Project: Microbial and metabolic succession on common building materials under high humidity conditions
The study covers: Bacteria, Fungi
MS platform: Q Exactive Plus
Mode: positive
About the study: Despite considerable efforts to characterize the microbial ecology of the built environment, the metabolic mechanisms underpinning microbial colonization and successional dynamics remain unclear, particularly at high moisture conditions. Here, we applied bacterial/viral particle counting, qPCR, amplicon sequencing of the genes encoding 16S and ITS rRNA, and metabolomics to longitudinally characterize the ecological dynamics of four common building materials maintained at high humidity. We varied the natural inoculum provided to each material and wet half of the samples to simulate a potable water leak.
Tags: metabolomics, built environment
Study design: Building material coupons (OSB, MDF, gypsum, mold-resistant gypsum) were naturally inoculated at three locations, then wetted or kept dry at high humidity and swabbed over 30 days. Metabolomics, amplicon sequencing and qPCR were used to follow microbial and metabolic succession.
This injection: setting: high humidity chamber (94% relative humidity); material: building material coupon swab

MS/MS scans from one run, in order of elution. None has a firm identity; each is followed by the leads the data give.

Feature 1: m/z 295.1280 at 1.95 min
above 25% of base peak:
86.097 [C5H12N+], 120.081 [C8H10N+ loss of C6H9NO5], 132.102 [C6H14NO2+ loss of C8H5NO3], 157.049 [C7H9O4+ loss of C7H10N2O]
5-25%:
72.081 [C4H10N+], 104.107 [C5H14NO+ loss of C9H5NO4], 115.039 [C5H7O3+ loss of C9H12N2O2], 116.071 [C5H10NO2+ loss of C9H9NO3], 129.019 [C5H5O4+ loss of C9H14N2O], 130.050 [C5H8NO3+ loss of C9H11NO2], 136.076 [C8H10NO+ loss of C6H9NO4], 147.076 [C5H11N2O3+ loss of C9H8O2], 148.060 [C5H10NO4+ loss of C9H9NO], 166.086 [C9H12NO2+ loss of C5H7NO3]
-> C14H19N2O5+; most likely C14H18N2O5 as [M+H]+. No structure assigned. Likely class: Carboxylic acids and derivatives.

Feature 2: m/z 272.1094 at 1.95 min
above 25% of base peak:
70.066 [C4H8N+], 90.055 [C3H8NO2+ loss of C7H11NaO4], 113.060 [C6H9O2+ loss of C4H10NNaO4], 116.071 [C5H10NO2+ loss of C5H9NaO4], 144.102 [C7H14NO2+ loss of C3H5NaO4], 147.044 [C9H7O2+ loss of CH12NNaO4], 155.054 [C4H11O6+ loss of C6H8NNa], 227.066, 227.102, 227.175, 254.113, 255.098, 272.112 [precursor]
5-25%:
137.060 [C8H9O2+ loss of C2H10NNaO4]
-> Best ion formula, uncertain: C10H19NNaO6+. Another ion of the same compound would help confirm this.

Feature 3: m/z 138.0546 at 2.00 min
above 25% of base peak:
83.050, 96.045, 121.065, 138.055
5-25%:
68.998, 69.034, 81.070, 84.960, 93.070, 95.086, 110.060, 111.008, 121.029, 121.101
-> Ion formula C7H8NO2+; adduct and structure open. Possibly formed in the source.

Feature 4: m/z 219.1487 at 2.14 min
above 25% of base peak:
60.045 [C2H6NO+ loss of C11H13N], 105.034 [C7H5O+ loss of C6H14N2]
5-25%:
72.081 [C4H10N+ loss of C9H9NO], 85.029, 86.097 [C5H12N+ loss of C8H7NO], 90.055, 90.092 [C4H12NO+ loss of C9H7N], 132.102, 154.941, 156.065, 162.091 [C10H12NO+ loss of C3H7N], 173.128, 202.107, 219.149 [precursor]
-> C13H19N2O+; most likely C13H18N2O as [M+H]+. No structure assigned.
Structure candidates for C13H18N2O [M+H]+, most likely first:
- N-[3-(cyclopropylamino)propyl]benzamide, O=C(NCCCNC1CC1)c1ccccc1 0.08
- N-[3-(prop-2-enylamino)propyl]benzamide, C=CCNCCCNC(=O)c1ccccc1 0.05
- something else 0.87

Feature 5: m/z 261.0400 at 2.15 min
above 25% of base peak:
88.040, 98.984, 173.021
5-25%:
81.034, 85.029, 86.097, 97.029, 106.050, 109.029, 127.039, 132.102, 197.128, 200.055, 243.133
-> Fragments with one fitting formula: 109.029 C6H5O2+, 106.050 C3H8NO3+, 97.029 C5H5O2+, 88.040 C3H6NO2+, 81.034 C5H5O+. No confident formula. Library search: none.

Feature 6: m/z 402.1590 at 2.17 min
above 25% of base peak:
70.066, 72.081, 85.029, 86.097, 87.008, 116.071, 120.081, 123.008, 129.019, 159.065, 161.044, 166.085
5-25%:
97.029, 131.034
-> Fragments with one fitting formula: 129.019 C5H5O4+, 120.081 C8H10N+, 116.071 C5H10NO2+, 97.029 C5H5O2+, 87.008 C3H3O3+, 86.097 C5H12N+, 85.029 C4H5O2+, 72.081 C4H10N+, 70.066 C4H8N+. Often a marker: 120.081 (phenylalanine immonium), 86.097 (leucine or isoleucine immonium), 70.066 (proline immonium); isomers are possible. No confident formula. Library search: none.

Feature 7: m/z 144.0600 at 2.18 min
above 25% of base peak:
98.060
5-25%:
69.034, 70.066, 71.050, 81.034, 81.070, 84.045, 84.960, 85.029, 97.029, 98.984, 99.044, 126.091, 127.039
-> Fragments with one fitting formula: 81.070 C6H9+, 71.050 C4H7O+, 70.066 C4H8N+, 69.034 C4H5O+. No confident formula. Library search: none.

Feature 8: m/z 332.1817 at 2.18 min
above 25% of base peak:
72.081 [C4H10N+], 86.097 [C5H12N+], 155.081 [C7H11N2O2+ loss of C7H15NO4], 173.092 [C7H13N2O3+ loss of C7H13NO3]
5-25%:
84.045 [C4H6NO+], 98.984, 101.017, 102.055 [C4H8NO2+], 120.081 [C8H10N+], 130.050 [C5H8NO3+], 132.102 [C6H14NO2+], 197.129 [C10H17N2O2+ loss of C4H9NO4], 201.088 [C8H13N2O4+ loss of C6H13NO2], 215.139 [C10H19N2O3+ loss of C4H7NO3]
-> Best ion formula, uncertain: C14H26N3O6+. This scan alone may not settle the call.
Structure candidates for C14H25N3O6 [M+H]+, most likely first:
- Ile-Glu-Ala, CCC(C)C(N)C(=O)NC(CCC(=O)O)C(=O)NC(C)C(=O)O 0.05
- Glu-Ala-Leu, CC(C)CC(NC(=O)C(C)NC(=O)C(N)CCC(=O)O)C(=O)O 0.05
- Ala-Glu-Ile, CCC(C)C(NC(=O)C(CCC(=O)O)NC(=O)C(C)N)C(=O)O 0.05
- something else 0.85

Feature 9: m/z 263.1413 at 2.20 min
above 25% of base peak:
70.066 [C4H8N+ loss of C7H15NO3S], 86.097 [C5H12N+ loss of C6H11NO3S], 120.080 [C8H10N+ loss of C3H13NO3S], 200.055
5-25%:
60.045 [C2H6NO+], 84.045 [C4H6NO+ loss of C7H17NO2S], 85.029 [C4H5O2+ loss of C7H18N2OS], 88.076 [C4H10NO+ loss of C7H13NO2S], 98.984, 102.055 [C4H8NO2+ loss of C7H15NOS], 116.071 [C5H10NO2+ loss of C6H13NOS], 130.050 [C5H8NO3+ loss of C6H15NS], 134.081 [C5H12NO3+ loss of C6H11NS], 200.090
-> C11H23N2O3S+; most likely C11H22N2O3S as [M+H]+. No structure assigned. Likely class: Carboxylic acids and derivatives.

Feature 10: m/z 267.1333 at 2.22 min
above 25% of base peak:
74.061 [C3H8NO+ loss of C10H11NO3], 120.081 [C8H10N+ loss of C5H9NO4], 136.061 [C4H10NO4+ loss of C9H9N], 152.056, 166.086 [C9H12NO2+ loss of C4H7NO2]
5-25%:
56.050 [C3H6N+], 85.029 [C4H5O2+ loss of C9H14N2O2], 98.984, 111.044 [C6H7O2+ loss of C7H12N2O2], 121.084, 149.060 [C9H9O2+ loss of C4H10N2O2], 167.070 [C9H11O3+ loss of C4H8N2O], 213.076, 221.129 [C12H17N2O2+ loss of CH2O2]
-> Tentatively H-Thr-Phe-OH, CC(O)C(N)C(=O)NC(Cc1ccccc1)C(=O)O or a related isomer (C13H18N2O4, [M+H]+). Likely class: Carboxylic acids and derivatives.
Structure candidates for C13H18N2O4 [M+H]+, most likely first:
- H-Thr-Phe-OH, CC(O)C(N)C(=O)NC(Cc1ccccc1)C(=O)O 0.53
- 2-(N-(2-amino-3-hydroxybutanoyl)anilino)propanoic acid, CC(O)C(N)C(=O)N(c1ccccc1)C(C)C(=O)O 0.03
- something else 0.44

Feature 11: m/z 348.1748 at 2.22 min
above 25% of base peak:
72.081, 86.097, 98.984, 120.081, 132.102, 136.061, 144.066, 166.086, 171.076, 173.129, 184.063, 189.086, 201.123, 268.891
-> Fragments with one fitting formula: 171.076 C7H11N2O3+, 144.066 C6H10NO3+, 120.081 C8H10N+, 86.097 C5H12N+, 72.081 C4H10N+. Often a marker: 120.081 (phenylalanine immonium), 86.097 (leucine or isoleucine immonium); isomers are possible. No confident formula. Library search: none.

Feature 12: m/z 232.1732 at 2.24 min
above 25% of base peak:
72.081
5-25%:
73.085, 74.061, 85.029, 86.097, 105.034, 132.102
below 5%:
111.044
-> Tentatively H-Ile-Val-OH, CCC(C)C(N)C(=O)NC(C(=O)O)C(C)C or a related isomer (C11H22N2O3, [M+H]+). Likely class: Carboxylic acids and derivatives. The selected precursor is its M+1 isotope peak.

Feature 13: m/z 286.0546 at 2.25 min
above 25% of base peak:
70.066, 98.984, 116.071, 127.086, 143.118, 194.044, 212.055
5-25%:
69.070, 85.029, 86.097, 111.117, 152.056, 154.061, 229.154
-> Neutral losses: C2H2O3 to 212.055. Candidate ion formulas, none certain: C11H12NO8+ (65% of fragment height). The first would be C11H11NO8 as [M+H]+. Under C11H12NO8+: fragment formulas: 212.055 C9H10NO5+, 194.044 C9H8NO4+, 85.029 C4H5O2+, 70.066 C4H8N+, 69.070 C5H9+. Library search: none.

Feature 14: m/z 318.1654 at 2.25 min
above 25% of base peak:
70.066 [C4H8N+], 86.097 [C5H12N+], 98.984, 132.102 [C6H14NO2+ loss of C7H10N2O4], 141.065 [C6H9N2O2+ loss of C7H15NO4], 159.076 [C6H11N2O3+ loss of C7H13NO3], 173.128 [C8H17N2O2+ loss of C5H7NO4], 201.123 [C9H17N2O3+ loss of C4H7NO3], 259.117 [C12H19O6+ loss of CH5N3]
5-25%:
72.081 [C4H10N+], 84.045 [C4H6NO+], 85.029 [C4H5O2+], 144.066 [C6H10NO3+ loss of C7H14N2O3], 187.107 [C8H15N2O3+ loss of C5H9NO3]
-> C13H24N3O6+; most likely C13H23N3O6 as [M+H]+. No structure assigned.
Structure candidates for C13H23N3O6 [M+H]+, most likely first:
- Asp-Ala-Leu, CC(C)CC(NC(=O)C(C)NC(=O)C(N)CC(=O)O)C(=O)O 0.14
- Asp-Ala-Ile, CCC(C)C(NC(=O)C(C)NC(=O)C(N)CC(=O)O)C(=O)O 0.11
- Ala-Asp-Leu, CC(C)CC(NC(=O)C(CC(=O)O)NC(=O)C(C)N)C(=O)O 0.11
- Ala-Asp-Ile, CCC(C)C(NC(=O)C(CC(=O)O)NC(=O)C(C)N)C(=O)O 0.08
- Gly-Glu-Ile, CCC(C)C(NC(=O)C(CCC(=O)O)NC(=O)CN)C(=O)O 0.04
- something else 0.52

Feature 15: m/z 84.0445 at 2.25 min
above 25% of base peak:
84.045 [precursor]
5-25%:
56.050 [C3H6N+ loss of CO], 57.034 [C3H5O+ loss of HCN]
below 5%:
67.055, 74.945
-> C4H6NO+; most likely C4H5NO as [M+H]+. No structure assigned. This scan alone may not settle the call.
Structure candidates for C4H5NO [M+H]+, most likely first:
- 1-azabicyclo[2.1.0]pentan-5-one, O=C1C2CCN12 0.11
- 1-(2H-azirin-3-yl)ethanone, CC(=O)C1=NC1 0.04
- something else 0.85
